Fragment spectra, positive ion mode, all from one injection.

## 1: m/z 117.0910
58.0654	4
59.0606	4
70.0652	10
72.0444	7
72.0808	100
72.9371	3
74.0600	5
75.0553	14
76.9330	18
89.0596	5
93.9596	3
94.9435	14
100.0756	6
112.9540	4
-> C6H13O2+; most likely C6H12O2 as [M+H]+. No structure assigned. Some main peaks are unassigned, so the spectrum may be mixed. Retention 0.2 min.

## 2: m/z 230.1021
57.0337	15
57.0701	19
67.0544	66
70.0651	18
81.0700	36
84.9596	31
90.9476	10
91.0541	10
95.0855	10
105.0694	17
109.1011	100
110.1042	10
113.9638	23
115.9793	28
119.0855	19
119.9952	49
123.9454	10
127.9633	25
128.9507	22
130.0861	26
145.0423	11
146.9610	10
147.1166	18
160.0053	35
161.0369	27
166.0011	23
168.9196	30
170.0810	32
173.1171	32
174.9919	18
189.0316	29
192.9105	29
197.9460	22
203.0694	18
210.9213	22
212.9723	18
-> Ion formula C10H16NO5+; adduct and structure open. A better scan would help confirm this. Some main peaks are unassigned, so the spectrum may be mixed. Retention 0.2 min.

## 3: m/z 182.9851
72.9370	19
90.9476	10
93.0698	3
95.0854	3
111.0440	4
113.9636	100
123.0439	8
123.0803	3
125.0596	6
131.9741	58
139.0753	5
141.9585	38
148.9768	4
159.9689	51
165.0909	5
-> Likely inorganic or metal-containing ion. (p = 0.80). Retention 0.2 min.

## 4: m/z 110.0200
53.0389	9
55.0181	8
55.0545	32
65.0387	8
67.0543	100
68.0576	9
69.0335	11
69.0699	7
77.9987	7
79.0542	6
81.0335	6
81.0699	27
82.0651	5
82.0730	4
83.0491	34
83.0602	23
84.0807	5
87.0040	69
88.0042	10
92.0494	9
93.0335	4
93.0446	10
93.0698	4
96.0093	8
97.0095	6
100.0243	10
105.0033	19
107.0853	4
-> Low-mass fragments fit 65.0387 C5H5+, 55.0181 C3H3O+. Retention 0.2 min.

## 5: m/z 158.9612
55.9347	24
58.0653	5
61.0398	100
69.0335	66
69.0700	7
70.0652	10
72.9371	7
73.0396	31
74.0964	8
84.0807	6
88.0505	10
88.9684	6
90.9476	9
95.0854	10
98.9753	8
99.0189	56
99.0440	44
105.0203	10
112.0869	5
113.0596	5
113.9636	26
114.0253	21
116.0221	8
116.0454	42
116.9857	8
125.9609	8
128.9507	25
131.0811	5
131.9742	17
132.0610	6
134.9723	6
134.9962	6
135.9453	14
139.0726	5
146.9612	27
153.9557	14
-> Likely iron adduct ion: FeC3H5NO3+. A better scan would help confirm this. (p = 0.94). Retention 0.2 min.

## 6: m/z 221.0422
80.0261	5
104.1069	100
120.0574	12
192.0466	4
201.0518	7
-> Ion formula C6H14KO6+; adduct and structure open. Another ion of the same compound would help confirm this. Some main peaks are unassigned, so the spectrum may be mixed. Retention 0.2 min.

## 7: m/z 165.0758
55.0181	5	C3H3O+
55.0545	6	C4H7+
56.0497	20
57.0337	22	C3H5O+
61.0286	17	C2H5O2+
65.0057	3
69.0335	99	C4H5O+ (C2H8O4 lost)
71.0491	10	C4H7O+ (C2H6O4 lost)
73.0284	6	C3H5O2+ (C3H8O3 lost)
74.0236	100
75.0262	23
81.0334	11	C5H5O+ (CH8O4 lost)
83.0490	33	C5H7O+ (CH6O4 lost)
85.0283	37	C4H5O2+ (C2H8O3 lost)
87.0440	5	C4H7O2+ (C2H6O3 lost)
91.0389	6	C3H7O3+ (C3H6O2 lost)
95.0491	5
99.0440	25	C5H7O2+ (CH6O3 lost)
100.0242	3
102.0549	17
103.0388	9	C4H7O3+ (C2H6O2 lost)
106.0650	4
111.0440	23	C6H7O2+ (3 H2O lost)
117.0545	3
119.0490	8
119.0854	3
120.0807	8
123.0440	26
129.0545	20	C6H9O3+ (2 H2O lost)
142.0348	4
146.0710	3
147.0443	9
147.0650	19	C6H11O4+ (H2O lost)
149.0265	16
165.0757	24	C6H13O5+ precursor
-> Ion formula C6H13O5+; adduct and structure open. (p = 1.00). Retention 0.2 min.
Candidates, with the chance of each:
  Mannitol, OCC(O)C(O)C(O)C(O)CO as [M+H-H2O]+ (9%)
  1,5-anhydro-glucitol, OCC1OCC(O)C(O)C1O as [M+H]+ (9%)
  2-[(1R)-1,2-dihydroxyethyl]oxolane-3,4-diol, OCC(O)C1OCC(O)C1O as [M+H]+ (7%)
  3,4,5-trihydroxy-2-(hydroxymethyl)pentanal, O=CC(CO)C(O)C(O)CO as [M+H]+ (5%)
  not listed (70%)

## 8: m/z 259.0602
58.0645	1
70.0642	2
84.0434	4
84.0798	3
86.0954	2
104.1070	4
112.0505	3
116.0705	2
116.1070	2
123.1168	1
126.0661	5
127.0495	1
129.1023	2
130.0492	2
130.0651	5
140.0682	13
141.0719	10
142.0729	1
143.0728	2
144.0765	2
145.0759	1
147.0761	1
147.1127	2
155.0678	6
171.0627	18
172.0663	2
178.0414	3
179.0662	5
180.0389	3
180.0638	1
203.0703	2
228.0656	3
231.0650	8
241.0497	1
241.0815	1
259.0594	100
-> Mass differences fit CO to 231.0650. Low-mass fragments fit 147.0761 C5H11N2O3+, 144.0765 C5H10N3O2+, 126.0661 C5H8N3O+, 116.0705 C5H10NO2+, 112.0505 C4H6N3O+, 104.1070 C5H14NO+. Retention 0.3 min.

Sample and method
Species: Alternaria
Acquired on: Q Exactive
Sample: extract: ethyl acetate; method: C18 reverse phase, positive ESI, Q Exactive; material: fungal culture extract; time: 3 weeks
Data set: Chemical and Genetic Fungal Diversity
Keywords: LCMS, ALTERNARIA
Repository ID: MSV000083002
